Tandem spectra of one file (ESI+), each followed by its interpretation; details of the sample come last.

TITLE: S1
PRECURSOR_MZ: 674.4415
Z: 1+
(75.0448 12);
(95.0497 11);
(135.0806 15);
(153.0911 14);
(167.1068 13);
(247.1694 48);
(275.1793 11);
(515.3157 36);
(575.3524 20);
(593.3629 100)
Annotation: Formula candidates: C42H60NO6+ (score 0.55, explains 96%). Under C42H60NO6+: assigned ions: 593.3629 C40H49O4+, 575.3524 C40H47O3+, 515.3157 C34H43O4+, 275.1793 C21H23+, 247.1694 C16H23O2+, 167.1068 C10H15O2+, 153.0911 C9H13O2+, 95.0497 C6H7O+, 75.0448 C3H7O2+. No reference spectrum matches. RT = 660 s

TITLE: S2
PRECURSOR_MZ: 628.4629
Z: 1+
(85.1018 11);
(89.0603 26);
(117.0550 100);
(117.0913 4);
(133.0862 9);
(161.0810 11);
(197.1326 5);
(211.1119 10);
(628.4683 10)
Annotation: Tentatively CCCCCCCCCCCCOCCOCCOCCOCCOCCOCCOCCOCCOCC(=O)OC or a related isomer (C31H62O11, [M+NH4]+). RT = 665 s.
Peak assignments: 85.1018 C6H13+ | 89.0603 C4H9O2+ | 117.0550 C5H9O3+ | 117.0913 C6H13O2+ | 161.0810 C7H13O4+ | 197.1326 C15H17+ | 211.1119 C15H15O+ | 628.4683 C31H66NO11+ (precursor)
Structure candidates for C31H62O11 [M+NH4]+, most likely first: CCCCCCCCCCCCOCCOCCOCCOCCOCCOCCOCCOCCOCC(=O)OC: 0.55 | CCCCCCCCCCCCOCCOCCOCCOCCOCCOCCOCCOCCOCCC(=O)O: 0.04 | none of these: 0.41

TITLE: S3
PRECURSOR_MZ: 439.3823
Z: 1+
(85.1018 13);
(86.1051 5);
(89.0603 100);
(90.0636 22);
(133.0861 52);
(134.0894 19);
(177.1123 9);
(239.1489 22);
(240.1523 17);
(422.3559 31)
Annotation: Mass differences fit NH3 to 422.3559. Low-mass fragments fit 89.0603 C4H9O2+. No confident formula. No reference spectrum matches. RT = 669 s

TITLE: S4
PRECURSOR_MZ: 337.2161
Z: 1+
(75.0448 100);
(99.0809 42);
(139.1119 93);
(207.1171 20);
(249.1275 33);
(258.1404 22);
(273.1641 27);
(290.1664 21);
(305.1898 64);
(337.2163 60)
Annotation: C23H29O2+; most likely C23H28O2 as [M+H]+. No structure assigned. RT = 669 s.
Peak assignments: 75.0448 C3H7O2+ | 99.0809 C6H11O+ | 139.1119 C9H15O+ | 207.1171 C16H15+ | 249.1275 C18H17O+ (C5H12O lost) | 258.1404 C20H18+• | 273.1641 C21H21+ (C2H8O2 lost) | 290.1664 C21H22O+• | 305.1898 C22H25O+ (CH4O lost) | 337.2163 C23H29O2+ (precursor)

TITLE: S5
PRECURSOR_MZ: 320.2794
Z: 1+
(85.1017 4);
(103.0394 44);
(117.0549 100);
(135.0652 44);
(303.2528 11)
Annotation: Tentatively methyl 2-(2-dodecoxyethoxy)acetate, CCCCCCCCCCCCOCCOCC(=O)OC or a related isomer (C17H34O4, [M+NH4]+). RT = 674 s.
Peak assignments: 85.1017 C6H13+ | 103.0394 C4H7O3+ | 117.0549 C5H9O3+ | 303.2528 C17H35O4+ (NH3 lost)
Structure candidates for C17H34O4 [M+NH4]+, most likely first: methyl 2-(2-dodecoxyethoxy)acetate, CCCCCCCCCCCCOCCOCC(=O)OC: 0.42 | none of these: 0.58

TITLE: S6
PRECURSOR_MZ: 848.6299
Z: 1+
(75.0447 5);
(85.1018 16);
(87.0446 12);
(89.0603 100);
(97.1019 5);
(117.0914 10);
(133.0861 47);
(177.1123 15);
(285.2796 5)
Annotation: C42H90NO15+; most likely C42H86O15 as [M+NH4]+. No structure assigned. RT = 675 s.
Peak assignments: 75.0447 C3H7O2+ | 85.1018 C6H13+ | 87.0446 C4H7O2+ | 89.0603 C4H9O2+ | 97.1019 C7H13+ | 117.0914 C6H13O2+ | 177.1123 C8H17O4+ | 285.2796 C18H37O2+
Structure candidates for C42H86O15 [M+NH4]+, most likely first: CCCCCCCCCCCCCCOCCOCCOCCOCCOCCOCCOCCOCCOCCOCCOCCOCCOCCOCCO: 0.47 | none of these: 0.53

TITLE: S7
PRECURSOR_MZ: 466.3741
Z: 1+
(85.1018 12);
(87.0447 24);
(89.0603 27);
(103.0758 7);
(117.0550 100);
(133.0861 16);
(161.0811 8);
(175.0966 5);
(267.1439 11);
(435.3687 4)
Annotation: Tentatively CCCCCCCCCCCCCOCCOCCOCCOCCOCC(=O)OC or a related isomer (C24H48O7, [M+NH4]+). RT = 680 s.
Peak assignments: 85.1018 C6H13+ | 87.0447 C4H7O2+ | 103.0758 C5H11O2+ | 117.0550 C5H9O3+ | 161.0811 C7H13O4+ | 175.0966 C8H15O4+ | 267.1439 C11H23O7+
Structure candidates for C24H48O7 [M+NH4]+, most likely first: CCCCCCCCCCCCCOCCOCCOCCOCCOCC(=O)OC: 0.61 | none of these: 0.39

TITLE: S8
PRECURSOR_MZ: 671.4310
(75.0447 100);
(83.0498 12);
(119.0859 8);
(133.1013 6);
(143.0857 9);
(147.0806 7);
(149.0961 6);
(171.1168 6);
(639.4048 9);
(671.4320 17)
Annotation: Low-mass fragments fit 171.1168 C13H15+, 143.0857 C11H11+, 119.0859 C9H11+. No confident formula. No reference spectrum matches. RT = 687 s

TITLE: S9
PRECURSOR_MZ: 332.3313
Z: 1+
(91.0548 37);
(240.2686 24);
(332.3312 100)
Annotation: [M]+ of C23H42N: Benzyl-dimethyl-tetradecylammonium, CCCCCCCCCCCCCC[N+](C)(C)Cc1ccccc1, or an isomer much like it. RT = 705 s.
Peak assignments: 91.0548 C7H7+ | 240.2686 C16H34N+ (C7H8 lost) | 332.3312 C23H42N+ (precursor)
Structure candidates for C23H42N [M]+, most likely first: Benzyl-dimethyl-tetradecylammonium, CCCCCCCCCCCCCC[N+](C)(C)Cc1ccccc1: 0.97 | none of these: 0.03

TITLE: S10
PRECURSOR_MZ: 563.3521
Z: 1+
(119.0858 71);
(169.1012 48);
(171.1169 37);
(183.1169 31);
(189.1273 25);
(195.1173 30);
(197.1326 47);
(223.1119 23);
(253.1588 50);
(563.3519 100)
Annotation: Formula candidates: C39H47O3+ (score 0.52, explains 92%). Top candidate: [M+H]+ of C39H46O3. Under C39H47O3+: fragment formulas: 253.1588 C18H21O+, 223.1119 C16H15O+, 197.1326 C15H17+, 195.1173 C15H15+, 189.1273 C13H17O+, 183.1169 C14H15+, 171.1169 C13H15+, 169.1012 C13H13+, 119.0858 C9H11+. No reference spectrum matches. RT = 711 s

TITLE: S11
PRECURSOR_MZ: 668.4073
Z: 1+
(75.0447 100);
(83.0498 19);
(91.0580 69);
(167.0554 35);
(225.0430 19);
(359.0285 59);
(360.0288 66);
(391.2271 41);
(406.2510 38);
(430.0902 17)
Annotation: No confident formula. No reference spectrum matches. RT = 716 s

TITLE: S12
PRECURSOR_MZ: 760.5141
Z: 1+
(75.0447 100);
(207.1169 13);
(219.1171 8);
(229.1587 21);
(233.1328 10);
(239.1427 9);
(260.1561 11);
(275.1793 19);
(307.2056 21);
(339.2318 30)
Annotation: No confident formula. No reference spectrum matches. RT = 717 s

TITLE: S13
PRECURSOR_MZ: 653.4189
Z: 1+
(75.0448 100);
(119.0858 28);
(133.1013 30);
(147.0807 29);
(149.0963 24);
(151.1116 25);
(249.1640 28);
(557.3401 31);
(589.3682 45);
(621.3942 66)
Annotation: Mass differences fit CH4O to 621.3942. Low-mass fragments fit 151.1116 C10H15O+, 119.0858 C9H11+. No confident formula. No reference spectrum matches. RT = 720 s

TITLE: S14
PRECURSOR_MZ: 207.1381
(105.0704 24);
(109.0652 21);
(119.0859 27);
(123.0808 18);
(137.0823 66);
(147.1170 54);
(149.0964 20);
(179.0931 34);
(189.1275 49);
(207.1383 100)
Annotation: Ion formula C13H19O2+; adduct and structure open. RT = 731 s.
Peak assignments: 105.0704 C8H9+ | 109.0652 C7H9O+ (C6H10O lost) | 119.0859 C9H11+ (C4H8O2 lost) | 147.1170 C11H15+ (C2H4O2 lost) | 189.1275 C13H17O+ (H2O lost) | 207.1383 C13H19O2+ (precursor)

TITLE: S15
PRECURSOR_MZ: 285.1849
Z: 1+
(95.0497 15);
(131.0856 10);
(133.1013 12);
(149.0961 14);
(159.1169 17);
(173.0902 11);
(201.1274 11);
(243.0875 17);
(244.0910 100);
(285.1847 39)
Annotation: Ion formula C19H25O2+; adduct and structure open. Some main peaks are unassigned, so the spectrum may be mixed. RT = 734 s

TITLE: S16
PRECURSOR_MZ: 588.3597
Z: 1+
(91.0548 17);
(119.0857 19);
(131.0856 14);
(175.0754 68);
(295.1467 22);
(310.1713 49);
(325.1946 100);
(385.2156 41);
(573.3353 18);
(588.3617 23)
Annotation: Low-mass fragments fit 131.0856 C10H11+, 119.0857 C9H11+, 91.0548 C7H7+. No confident formula. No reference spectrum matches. RT = 752 s

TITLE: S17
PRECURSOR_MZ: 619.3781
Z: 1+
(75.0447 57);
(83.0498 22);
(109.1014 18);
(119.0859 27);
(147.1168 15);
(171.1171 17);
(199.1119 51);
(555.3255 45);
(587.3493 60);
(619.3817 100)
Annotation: Low-mass fragments fit 171.1171 C13H15+, 147.1168 C11H15+, 119.0859 C9H11+, 109.1014 C8H13+. No confident formula. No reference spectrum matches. RT = 779 s

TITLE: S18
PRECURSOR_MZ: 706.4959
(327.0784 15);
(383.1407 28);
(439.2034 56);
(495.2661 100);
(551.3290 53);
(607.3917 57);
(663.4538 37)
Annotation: Formula candidates: C44H69NO4P+ (score 0.22, explains 85%). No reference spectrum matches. RT = 780 s

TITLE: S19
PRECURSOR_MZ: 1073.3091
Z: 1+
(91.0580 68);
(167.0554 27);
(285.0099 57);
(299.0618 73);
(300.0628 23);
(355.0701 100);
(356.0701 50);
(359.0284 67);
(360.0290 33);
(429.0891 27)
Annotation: Reads as siloxane background ion. RT = 785 s

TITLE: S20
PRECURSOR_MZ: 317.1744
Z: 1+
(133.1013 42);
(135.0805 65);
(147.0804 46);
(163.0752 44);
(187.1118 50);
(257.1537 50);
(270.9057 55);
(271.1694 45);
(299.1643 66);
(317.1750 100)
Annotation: C19H25O4+; most likely C19H24O4 as [M+H]+. No structure assigned. RT = 798 s.
Peak assignments: 147.0804 C10H11O+ | 163.0752 C10H11O2+ | 187.1118 C13H15O+ | 257.1537 C17H21O2+ (C2H4O2 lost) | 271.1694 C18H23O2+ (CH2O2 lost) | 299.1643 C19H23O3+ (H2O lost) | 317.1750 C19H25O4+ (precursor)

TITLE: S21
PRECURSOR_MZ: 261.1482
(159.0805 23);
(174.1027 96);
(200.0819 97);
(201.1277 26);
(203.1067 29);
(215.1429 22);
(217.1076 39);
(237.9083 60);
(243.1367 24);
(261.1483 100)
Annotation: C16H21O3+; most likely C16H20O3 as [M+H]+. No structure assigned. RT = 803 s.
Peak assignments: 159.0805 C11H11O+ | 201.1277 C14H17O+ (C2H4O2 lost) | 203.1067 C13H15O2+ (C3H6O lost) | 215.1429 C15H19O+ (CH2O2 lost) | 261.1483 C16H21O3+ (precursor)

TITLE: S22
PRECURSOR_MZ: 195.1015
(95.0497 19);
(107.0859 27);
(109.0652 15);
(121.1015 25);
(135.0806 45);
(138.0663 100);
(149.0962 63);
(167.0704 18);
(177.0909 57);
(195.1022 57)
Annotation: Ion formula C11H15O3+; adduct and structure open. RT = 807 s.
Peak assignments: 95.0497 C6H7O+ | 107.0859 C8H11+ (C3H4O3 lost) | 109.0652 C7H9O+ (C4H6O2 lost) | 167.0704 C9H11O3+ (C2H4 lost) | 177.0909 C11H13O2+ (H2O lost) | 195.1022 C11H15O3+ (precursor)

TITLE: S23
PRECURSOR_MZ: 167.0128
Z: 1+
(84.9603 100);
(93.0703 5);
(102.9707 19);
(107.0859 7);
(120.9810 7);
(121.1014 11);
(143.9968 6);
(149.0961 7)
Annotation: No confident formula. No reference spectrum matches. RT = 843 s

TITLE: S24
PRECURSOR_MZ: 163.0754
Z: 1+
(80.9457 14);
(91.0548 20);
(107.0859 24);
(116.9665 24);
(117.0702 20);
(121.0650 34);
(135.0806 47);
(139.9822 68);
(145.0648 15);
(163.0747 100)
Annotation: Ion formula C10H11O2+; adduct and structure open. RT = 895 s.
Peak assignments: 91.0548 C7H7+ (C3H4O2 lost) | 107.0859 C8H11+ (C2O2 lost) | 117.0702 C9H9+ (CH2O2 lost) | 121.0650 C8H9O+ (C2H2O lost) | 145.0648 C10H9O+ (H2O lost) | 163.0747 C10H11O2+ (precursor)

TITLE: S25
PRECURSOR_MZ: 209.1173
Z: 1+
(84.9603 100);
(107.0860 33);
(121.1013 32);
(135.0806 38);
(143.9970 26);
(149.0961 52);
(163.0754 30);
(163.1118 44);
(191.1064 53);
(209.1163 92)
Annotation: Ion formula C12H17O3+; adduct and structure open. RT = 899 s.
Peak assignments: 107.0860 C8H11+ | 163.0754 C10H11O2+ (C2H6O lost) | 163.1118 C11H15O+ (CH2O2 lost) | 191.1064 C12H15O2+ (H2O lost) | 209.1163 C12H17O3+ (precursor)

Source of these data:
Organism listed for the study: Bacillariophyta
MS platform: Q Exactive
Preparation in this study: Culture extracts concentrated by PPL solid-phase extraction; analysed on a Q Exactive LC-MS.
Sample metadata: extract: PPL solid-phase extraction
Title: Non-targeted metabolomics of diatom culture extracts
